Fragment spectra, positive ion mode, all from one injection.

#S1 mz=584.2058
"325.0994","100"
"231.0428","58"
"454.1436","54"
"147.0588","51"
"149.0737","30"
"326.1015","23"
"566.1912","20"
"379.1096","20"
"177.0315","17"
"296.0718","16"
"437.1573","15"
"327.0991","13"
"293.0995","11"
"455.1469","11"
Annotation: Best ion formula, uncertain: C21H38N5O10S2+. It comes off at 106 s.
Peak assignments: 566.1912 C21H36N5O9S2+; 454.1436 C20H28N3O5S2+; 437.1573 C17H29N2O9S+; 327.0991 C14H19N2O5S+; 149.0737 C5H13N2OS+; 147.0588 C5H11N2OS+

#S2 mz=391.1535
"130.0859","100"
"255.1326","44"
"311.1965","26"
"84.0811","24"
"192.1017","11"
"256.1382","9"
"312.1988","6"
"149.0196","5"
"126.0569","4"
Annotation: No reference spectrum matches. Formula candidates: C16H27N2O7S+ 0.64. The first would be C16H26N2O7S as [M+H]+. Assuming C16H27N2O7S+: peaks explained: 311.1965 C16H27N2O4+, 255.1326 C12H19N2O4+, 192.1017 C11H14NO2+, 149.0196 C3H5N2O5+, 130.0859 C6H12NO2+, 84.0811 C5H10N+. Mass differences fit SO3 to 311.1965. It comes off at 148 s.

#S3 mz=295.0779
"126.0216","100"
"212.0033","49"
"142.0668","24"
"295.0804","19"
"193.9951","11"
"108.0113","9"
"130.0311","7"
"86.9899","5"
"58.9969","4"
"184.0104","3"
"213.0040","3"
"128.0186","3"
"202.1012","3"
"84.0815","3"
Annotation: C10H19N2O4S2+; most likely C10H18N2O4S2 as [M+H]+. No structure assigned. It comes off at 161 s.
Possible structures for C10H18N2O4S2 [M+H]+ (probability): CCC(C)C1=NC(C(=O)NCCS(=O)(=O)O)CS1 48%; none of these 52%
Peak assignments: 295.0804 C10H19N2O4S2+ precursor; 212.0033 C5H10NO4S2+; 130.0311 C5H8NOS+; 126.0216 C2H8NO3S+; 108.0113 C2H6NO2S+; 86.9899 C3H3OS+

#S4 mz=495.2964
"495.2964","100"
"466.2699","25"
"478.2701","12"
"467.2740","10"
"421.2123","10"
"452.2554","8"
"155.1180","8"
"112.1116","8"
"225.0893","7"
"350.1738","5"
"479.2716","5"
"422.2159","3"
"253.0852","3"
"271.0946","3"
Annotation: C28H39N4O4+; most likely C28H38N4O4 as [M+H]+. No structure assigned. It comes off at 179 s.
Possible structures for C28H38N4O4 [M+H]+ (probability): O=C1CC2NCCCNCCCCN(CCCN1)C(=O)CCc1ccc(O)c(c1)Oc1ccc2cc1 (in silico) 17%; none of these 83%
Peak assignments: 495.2964 C28H39N4O4+ precursor; 478.2701 C28H36N3O4+; 466.2699 C27H36N3O4+; 421.2123 C25H29N2O4+; 350.1738 C22H24NO3+; 253.0852 C16H13O3+; 225.0893 C13H11N3O+•; 155.1180 C8H15N2O+; 112.1116 C7H14N+

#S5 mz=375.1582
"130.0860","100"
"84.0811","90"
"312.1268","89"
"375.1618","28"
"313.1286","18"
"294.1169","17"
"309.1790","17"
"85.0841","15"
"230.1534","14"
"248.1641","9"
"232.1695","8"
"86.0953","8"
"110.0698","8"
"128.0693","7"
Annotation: Best ion formula, uncertain: C16H27N2O6S+. Another ion of the same compound would help confirm this. It comes off at 181 s.
Peak assignments: 375.1618 C16H27N2O6S+ precursor; 312.1268 C15H22NO4S+; 309.1790 C16H25N2O4+; 248.1641 C15H22NO2+; 232.1695 C15H22NO+; 230.1534 C15H20NO+; 130.0860 C6H12NO2+; 128.0693 C6H10NO2+; 86.0953 C5H12N+; 84.0811 C5H10N+

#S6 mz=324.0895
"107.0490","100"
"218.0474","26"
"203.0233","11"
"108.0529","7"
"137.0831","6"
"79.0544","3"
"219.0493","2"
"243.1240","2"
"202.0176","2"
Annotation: Best ion formula, uncertain: C15H18NO5S+. It comes off at 181 s.
Peak assignments: 218.0474 C8H12NO4S+; 203.0233 C7H9NO4S+•; 107.0490 C7H7O+

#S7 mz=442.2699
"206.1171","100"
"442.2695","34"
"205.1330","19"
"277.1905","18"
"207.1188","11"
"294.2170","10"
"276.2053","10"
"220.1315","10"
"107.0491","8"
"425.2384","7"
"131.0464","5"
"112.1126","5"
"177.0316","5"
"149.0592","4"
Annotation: C25H36N3O4+; most likely C25H35N3O4 as [M+H]+. No structure assigned. Class: Phenols. It comes off at 188 s.
Possible structures for C25H35N3O4 [M+H]+ (probability): NCCCCN(CCCNC(=O)CCc1ccc(O)cc1)C(=O)CCc1ccc(O)cc1 (in silico) 11%; O=C(CCc1ccc(O)cc1)NCCCCNCCCNC(=O)CCc1ccc(O)cc1 (in silico) 5%; none of these 84%
Peak assignments: 442.2695 C25H36N3O4+ precursor; 294.2170 C16H28N3O2+; 277.1905 C16H25N2O2+; 276.2053 C16H26N3O+; 206.1171 C12H16NO2+; 205.1330 C12H17N2O+; 149.0592 C9H9O2+; 112.1126 C7H14N+; 107.0491 C7H7O+

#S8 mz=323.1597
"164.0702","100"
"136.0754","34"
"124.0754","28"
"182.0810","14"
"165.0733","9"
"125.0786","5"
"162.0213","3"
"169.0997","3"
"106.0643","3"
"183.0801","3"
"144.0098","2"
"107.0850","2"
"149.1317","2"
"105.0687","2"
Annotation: Best ion formula, uncertain: C16H23N2O5+. It comes off at 191 s.
Peak assignments: 182.0810 C9H12NO3+; 164.0702 C9H10NO2+; 136.0754 C8H10NO+; 124.0754 C7H10NO+

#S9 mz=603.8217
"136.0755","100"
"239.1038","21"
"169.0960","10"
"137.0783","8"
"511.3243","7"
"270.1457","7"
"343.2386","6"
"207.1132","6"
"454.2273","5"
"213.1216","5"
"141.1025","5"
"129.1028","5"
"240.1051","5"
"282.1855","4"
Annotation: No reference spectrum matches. Formula: undetermined. By mass alone: 141.1025 C7H13N2O+, 136.0755 C8H10NO+. Commonly read as 136.0755 (tyrosine immonium), though other structures fit. It comes off at 192 s.

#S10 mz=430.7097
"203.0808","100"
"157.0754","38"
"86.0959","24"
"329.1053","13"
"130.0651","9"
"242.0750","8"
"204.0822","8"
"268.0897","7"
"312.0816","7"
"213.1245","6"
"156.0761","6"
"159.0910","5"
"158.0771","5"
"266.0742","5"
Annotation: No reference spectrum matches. Formula: undetermined. By mass alone: 159.0910 C10H11N2+, 157.0754 C10H9N2+, 156.0761 C6H10N3O2+, 130.0651 C9H8N+, 86.0959 C5H12N+. Commonly read as 86.0959 (leucine or isoleucine immonium), though other structures fit. It comes off at 195 s.

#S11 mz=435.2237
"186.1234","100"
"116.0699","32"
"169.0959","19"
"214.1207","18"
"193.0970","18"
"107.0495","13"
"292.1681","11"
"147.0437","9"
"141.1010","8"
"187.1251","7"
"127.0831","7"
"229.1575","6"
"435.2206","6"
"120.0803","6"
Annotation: C21H31N4O6+; most likely C21H30N4O6 as [M+H]+. No structure assigned. This scan alone may not settle the call. It comes off at 200 s.
Peak assignments: 435.2206 C21H31N4O6+ precursor; 292.1681 C20H22NO+; 229.1575 C16H21O+; 214.1207 C12H14N4+•; 193.0970 C10H13N2O2+; 186.1234 C8H16N3O2+; 169.0959 C8H13N2O2+; 147.0437 C9H7O2+; 141.1010 C7H13N2O+; 120.0803 C8H10N+; 116.0699 C5H10NO2+; 107.0495 C7H7O+

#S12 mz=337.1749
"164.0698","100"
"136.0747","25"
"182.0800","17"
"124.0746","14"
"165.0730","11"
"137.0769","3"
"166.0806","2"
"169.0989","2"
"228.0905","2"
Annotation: Best ion formula, uncertain: C17H25N2O5+. It comes off at 210 s.
Peak assignments: 182.0800 C9H12NO3+; 164.0698 C9H10NO2+; 136.0747 C8H10NO+; 124.0746 C7H10NO+

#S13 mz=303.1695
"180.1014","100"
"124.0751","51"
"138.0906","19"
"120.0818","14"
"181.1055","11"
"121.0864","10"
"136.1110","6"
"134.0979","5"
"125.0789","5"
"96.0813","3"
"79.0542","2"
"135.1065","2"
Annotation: Best ion formula, uncertain: C17H23N2O3+. It comes off at 211 s.
Peak assignments: 180.1014 C10H14NO2+; 138.0906 C8H12NO+; 136.1110 C9H14N+; 124.0751 C7H10NO+; 121.0864 C5H13O3+

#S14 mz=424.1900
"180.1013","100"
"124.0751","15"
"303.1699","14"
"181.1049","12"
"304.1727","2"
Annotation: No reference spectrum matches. Formula candidates: C20H30N3O5S+ 0.61. The first would be C20H29N3O5S as [M+H]+. Assuming C20H30N3O5S+: peaks explained: 303.1699 C17H23N2O3+, 180.1013 C10H14NO2+, 124.0751 C7H10NO+. It comes off at 213 s.

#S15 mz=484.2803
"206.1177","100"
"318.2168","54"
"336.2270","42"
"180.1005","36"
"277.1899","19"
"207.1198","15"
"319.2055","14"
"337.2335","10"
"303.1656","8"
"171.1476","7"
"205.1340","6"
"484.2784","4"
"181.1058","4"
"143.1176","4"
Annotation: Tentatively CC(=O)NCCCCN(CCCNC(=O)CCc1ccc(O)cc1)C(=O)CCc1ccc(O)cc1 (C27H37N3O5, [M+H]+). It comes off at 218 s.
Possible structures for C27H37N3O5 [M+H]+ (probability): CC(=O)NCCCCN(CCCNC(=O)CCc1ccc(O)cc1)C(=O)CCc1ccc(O)cc1 64%; none of these 36%
Peak assignments: 484.2784 C27H38N3O5+ precursor; 336.2270 C18H30N3O3+; 319.2055 C23H27O+; 318.2168 C18H28N3O2+; 277.1899 C16H25N2O2+; 206.1177 C12H16NO2+; 180.1005 C10H14NO2+

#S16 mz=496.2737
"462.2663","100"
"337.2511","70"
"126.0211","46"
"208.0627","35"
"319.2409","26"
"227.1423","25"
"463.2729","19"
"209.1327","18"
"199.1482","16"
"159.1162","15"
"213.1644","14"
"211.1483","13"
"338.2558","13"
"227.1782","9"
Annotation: Best ion formula, uncertain: C26H42NO6S+. It comes off at 224 s.
Peak assignments: 337.2511 C24H33O+; 319.2409 C24H31+; 227.1782 C17H23+; 227.1423 C16H19O+; 211.1483 C16H19+; 209.1327 C16H17+; 208.0627 C7H14NO4S+; 199.1482 C15H19+; 159.1162 C12H15+; 126.0211 C2H8NO3S+

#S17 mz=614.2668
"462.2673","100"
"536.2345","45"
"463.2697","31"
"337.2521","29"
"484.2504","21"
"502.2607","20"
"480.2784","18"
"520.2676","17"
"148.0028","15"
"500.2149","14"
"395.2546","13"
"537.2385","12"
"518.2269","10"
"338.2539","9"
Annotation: Best ion formula, uncertain: C26H48NO11S2+. Another ion of the same compound would help confirm this. It comes off at 227 s.
Peak assignments: 536.2345 C24H42NO8S2+; 520.2676 C25H44O9S+•; 500.2149 C20H38NO11S+; 337.2521 C24H33O+

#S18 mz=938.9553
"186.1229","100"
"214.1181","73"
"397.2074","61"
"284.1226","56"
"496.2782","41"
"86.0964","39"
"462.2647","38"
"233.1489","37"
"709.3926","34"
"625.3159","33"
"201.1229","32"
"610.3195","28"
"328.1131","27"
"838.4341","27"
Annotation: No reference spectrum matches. Formula: undetermined. By mass alone: 86.0964 C5H12N+. Commonly read as 86.0964 (leucine or isoleucine immonium), though other structures fit. It comes off at 231 s.

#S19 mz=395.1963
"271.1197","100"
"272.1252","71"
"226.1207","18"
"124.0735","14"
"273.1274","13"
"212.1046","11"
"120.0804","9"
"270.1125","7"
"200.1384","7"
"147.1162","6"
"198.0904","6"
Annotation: Best ion formula, uncertain: C23H27N2O4+. It comes off at 235 s.

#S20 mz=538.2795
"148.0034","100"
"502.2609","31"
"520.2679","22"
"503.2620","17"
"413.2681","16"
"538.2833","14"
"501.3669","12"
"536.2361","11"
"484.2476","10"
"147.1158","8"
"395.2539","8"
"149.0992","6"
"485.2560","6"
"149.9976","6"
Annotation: C26H45NNaO7S+; most likely C26H45NO7S as [M+Na]+. No structure assigned. It comes off at 242 s.
Possible structures for C26H45NO7S [M+Na]+ (probability): taurohyocholic acid, CC(CCC(=O)NCCS(=O)(=O)O)C1CCC2C3C(O)C(O)C4CC(O)CCC4(C)C3CCC12C 30%; CC(CCC(=O)NCCS(=O)(=O)O)C1CCC2C3C(O)CC4CC(O)CCC4(C)C3C(O)CC12C 4%; CC(CCC(=O)NCCS(=O)(=O)O)C1CCC2C3CC(O)C4CC(O)CCC4(C)C3CC(O)C12C 4%; none of these 62%
Peak assignments: 538.2833 C26H45NNaO7S+ precursor; 520.2679 C26H43NNaO6S+; 485.2560 C25H41O7S+; 413.2681 C21H42NaO4S+; 149.9976 C5H5NNaOS+; 149.0992 C7H17OS+; 147.1158 C11H15+

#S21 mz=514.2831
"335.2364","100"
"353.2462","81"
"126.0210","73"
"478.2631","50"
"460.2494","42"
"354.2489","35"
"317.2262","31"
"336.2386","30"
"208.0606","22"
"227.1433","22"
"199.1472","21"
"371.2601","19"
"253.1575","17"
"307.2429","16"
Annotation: Tentatively 7-oxo-taurodeoxycholate, CC(CCC(=O)NCCS(=O)(=O)O)C1CCC2C3C(=O)CC4CC(O)CCC4(C)C3CC(O)C12C (C26H43NO7S, [M+H]+). It comes off at 248 s.
Possible structures for C26H43NO7S [M+H]+ (probability): 7-oxo-taurodeoxycholate, CC(CCC(=O)NCCS(=O)(=O)O)C1CCC2C3C(=O)CC4CC(O)CCC4(C)C3CC(O)C12C 69%; none of these 31%
Peak assignments: 478.2631 C26H40NO5S+; 460.2494 C26H38NO4S+; 371.2601 C21H39O3S+; 353.2462 C24H33O2+; 335.2364 C24H31O+; 317.2262 C24H29+; 253.1575 C18H21O+; 227.1433 C16H19O+; 208.0606 C10H10NO4+; 199.1472 C15H19+; 126.0210 C2H8NO3S+

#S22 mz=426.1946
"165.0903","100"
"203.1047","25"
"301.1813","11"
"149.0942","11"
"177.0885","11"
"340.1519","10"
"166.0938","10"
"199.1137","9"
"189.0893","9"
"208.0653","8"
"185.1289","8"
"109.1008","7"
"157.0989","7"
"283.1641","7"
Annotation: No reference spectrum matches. Formula: undetermined. By mass alone: 109.1008 C8H13+. It comes off at 251 s.

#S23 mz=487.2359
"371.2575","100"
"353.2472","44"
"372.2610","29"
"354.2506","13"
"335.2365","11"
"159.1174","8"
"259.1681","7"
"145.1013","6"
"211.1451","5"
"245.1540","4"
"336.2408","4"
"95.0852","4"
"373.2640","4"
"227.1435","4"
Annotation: Best ion formula, uncertain: C24H39O8S+. This scan alone may not settle the call. Much of the strong signal is not assigned to this ion. It comes off at 269 s.

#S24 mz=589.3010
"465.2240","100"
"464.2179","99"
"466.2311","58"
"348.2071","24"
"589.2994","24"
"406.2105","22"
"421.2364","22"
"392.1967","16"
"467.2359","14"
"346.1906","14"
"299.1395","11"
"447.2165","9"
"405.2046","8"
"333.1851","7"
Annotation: C33H41N4O6+; most likely C33H40N4O6 as [M+H]+. No structure assigned. Class: Tetrapyrroles and derivatives. It comes off at 278 s.
Possible structures for C33H40N4O6 [M+H]+ (probability): CC=C1C(=CC2=NC(=Cc3[nH]c(CC4NC(=O)C(CC)=C4C)c(C)c3CCC(=O)O)C(CCC(=O)O)=C2C)NC(=O)C1C (in silico) 13%; none of these 87%
Peak assignments: 589.2994 C33H41N4O6+ precursor; 466.2311 C26H32N3O5+; 464.2179 C26H30N3O5+; 447.2165 C28H31O5+; 406.2105 C24H28N3O3+; 405.2046 C26H29O4+; 392.1967 C23H26N3O3+; 348.2071 C22H26N3O+; 346.1906 C22H24N3O+; 333.1851 C23H25O2+; 299.1395 C17H19N2O3+

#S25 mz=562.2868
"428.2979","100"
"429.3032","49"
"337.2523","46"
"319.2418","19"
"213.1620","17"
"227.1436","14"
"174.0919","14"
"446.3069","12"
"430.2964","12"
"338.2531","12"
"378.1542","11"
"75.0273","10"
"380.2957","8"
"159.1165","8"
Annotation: Best ion formula, uncertain: C27H48NO7S2+. This scan alone may not settle the call. It comes off at 284 s.
Possible structures for C27H47NO7S2 [M+H]+ (probability): CSCCNC(=O)CCC(C)C1CCC2C3C(O)CC4CC(OS(=O)(=O)O)CCC4(C)C3CC(O)C12C (in silico) 8%; CSCCNC(=O)CCC(C)C1CCC2C3C(OS(=O)(=O)O)CC4CC(O)CCC4(C)C3CC(O)C12C (in silico) 3%; none of these 89%
Peak assignments: 430.2964 C23H44NO4S+; 428.2979 C23H42NO6+; 380.2957 C23H42NOS+; 337.2523 C24H33O+; 319.2418 C24H31+; 159.1165 C12H15+

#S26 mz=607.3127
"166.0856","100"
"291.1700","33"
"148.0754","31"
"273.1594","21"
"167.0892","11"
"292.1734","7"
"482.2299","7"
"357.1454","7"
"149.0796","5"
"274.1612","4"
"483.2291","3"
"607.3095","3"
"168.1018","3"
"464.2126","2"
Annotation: C33H43N4O7+; most likely C33H42N4O7 as [M+H]+. No structure assigned. It comes off at 285 s.
Peak assignments: 607.3095 C33H43N4O7+ precursor; 482.2299 C31H32NO4+; 291.1700 C16H23N2O3+; 273.1594 C16H21N2O2+; 166.0856 C9H12NO2+; 148.0754 C9H10NO+

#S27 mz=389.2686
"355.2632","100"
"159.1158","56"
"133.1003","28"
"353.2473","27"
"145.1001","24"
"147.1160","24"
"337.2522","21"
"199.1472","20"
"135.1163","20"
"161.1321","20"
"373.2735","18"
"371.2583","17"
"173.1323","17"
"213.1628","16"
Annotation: Ion formula C24H37O4+; adduct and structure open. It comes off at 296 s.
Peak assignments: 371.2583 C24H35O3+; 353.2473 C24H33O2+; 213.1628 C16H21+; 199.1472 C15H19+; 173.1323 C13H17+; 161.1321 C12H17+; 159.1158 C12H15+; 147.1160 C11H15+; 145.1001 C11H13+; 135.1163 C10H15+; 133.1003 C10H13+

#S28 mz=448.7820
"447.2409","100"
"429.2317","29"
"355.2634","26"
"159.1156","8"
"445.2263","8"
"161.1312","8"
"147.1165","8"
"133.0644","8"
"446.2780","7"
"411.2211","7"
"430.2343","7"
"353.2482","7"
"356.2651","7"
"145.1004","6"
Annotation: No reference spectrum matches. Formula: undetermined. By mass alone: 147.1165 C11H15+, 145.1004 C11H13+. It comes off at 297 s.

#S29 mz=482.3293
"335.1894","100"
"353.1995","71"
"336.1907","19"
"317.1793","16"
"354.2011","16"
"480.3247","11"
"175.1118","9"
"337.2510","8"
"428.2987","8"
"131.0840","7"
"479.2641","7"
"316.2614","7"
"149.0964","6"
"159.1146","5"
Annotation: C27H48NO4S+; most likely C27H47NO4S as [M+H]+. No structure assigned. It comes off at 302 s.
Possible structures for C27H47NO4S [M+H]+ (probability): CSCCNC(=O)CCC(C)C1CCC2C3C(O)C(O)C4CC(O)CCC4(C)C3CCC12C 47%; CSCCNC(=O)CCC(C)C1CCC2C3C(O)CC4CC(O)CCC4(C)C3CC(O)C12C 20%; none of these 33%
Peak assignments: 428.2987 C27H42NOS+; 353.1995 C19H31NO3S+•; 337.2510 C24H33O+; 335.1894 C19H29NO2S+•; 316.2614 C21H34NO+; 175.1118 C12H15O+; 149.0964 C10H13O+

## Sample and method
Organism: Mus musculus
MS platform: impact
Preparation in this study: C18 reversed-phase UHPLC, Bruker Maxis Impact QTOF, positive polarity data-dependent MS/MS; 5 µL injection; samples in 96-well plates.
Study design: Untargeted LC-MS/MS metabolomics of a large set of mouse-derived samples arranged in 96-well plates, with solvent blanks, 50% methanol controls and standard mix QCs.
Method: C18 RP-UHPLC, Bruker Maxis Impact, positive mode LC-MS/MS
